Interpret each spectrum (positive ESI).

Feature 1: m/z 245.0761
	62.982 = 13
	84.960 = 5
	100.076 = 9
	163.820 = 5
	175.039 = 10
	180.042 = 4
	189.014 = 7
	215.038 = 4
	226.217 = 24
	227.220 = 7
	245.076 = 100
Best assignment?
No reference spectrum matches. Formula: undetermined. Losses from the precursor: C4H8 to 189.014. By mass alone: 100.076 C5H10NO+. Eluted at 4.4 min.

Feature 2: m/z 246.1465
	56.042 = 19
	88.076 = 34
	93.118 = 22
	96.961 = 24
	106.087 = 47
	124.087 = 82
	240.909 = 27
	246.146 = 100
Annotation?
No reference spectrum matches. Formula: undetermined. By mass alone: 124.087 C6H10N3+, 106.087 C4H12NO2+, 88.076 C4H10NO+. Eluted at 4.5 min.

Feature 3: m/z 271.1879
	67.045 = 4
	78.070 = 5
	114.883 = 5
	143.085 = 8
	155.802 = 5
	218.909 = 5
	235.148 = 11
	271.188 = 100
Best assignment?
Reads as inorganic or metal-containing ion. A better scan would help confirm this. Eluted at 4.6 min.

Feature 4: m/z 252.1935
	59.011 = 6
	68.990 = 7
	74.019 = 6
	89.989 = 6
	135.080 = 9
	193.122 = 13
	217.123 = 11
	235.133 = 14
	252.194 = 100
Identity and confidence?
Tentative composition C13H27NNaO2+. Another ion of the same compound would help confirm this. Eluted at 4.4 min.

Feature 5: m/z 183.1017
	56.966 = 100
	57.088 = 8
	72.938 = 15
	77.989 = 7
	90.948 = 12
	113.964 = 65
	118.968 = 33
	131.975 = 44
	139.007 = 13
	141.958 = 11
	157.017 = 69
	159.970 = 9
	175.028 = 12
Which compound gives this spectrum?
Tentative composition C10H15O3+. Another ion of the same compound would help confirm this. Much of the strong signal is not assigned to this ion. Eluted at 4.4 min.

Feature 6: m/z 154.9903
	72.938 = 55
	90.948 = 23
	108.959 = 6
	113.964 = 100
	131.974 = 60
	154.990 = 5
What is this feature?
Reads as inorganic or metal-containing ion. Eluted at 4.6 min.

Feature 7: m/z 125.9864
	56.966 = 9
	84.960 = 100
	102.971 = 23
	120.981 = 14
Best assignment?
Probably not a sample metabolite as such: calcium adduct ion, CaC3H4NO2+. Eluted at 4.4 min.

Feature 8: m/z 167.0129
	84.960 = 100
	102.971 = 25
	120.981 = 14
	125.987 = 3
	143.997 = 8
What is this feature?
Reads as inorganic or metal-containing ion. Eluted at 4.5 min.

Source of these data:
Source: Rattus norvegicus
Instrument: Q Exactive
Material: blood plasma
Treatment: control diet
Strain: Sprague Dawley
Method: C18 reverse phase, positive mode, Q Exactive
Sleep: ad libitum
Extract: methanol-water methanol-water (4:1)
Latitude and longitude as deposited: 42.06 N, 87.67 W
Time: time point 4
Data set: ONR Primary - Stool and Plasma
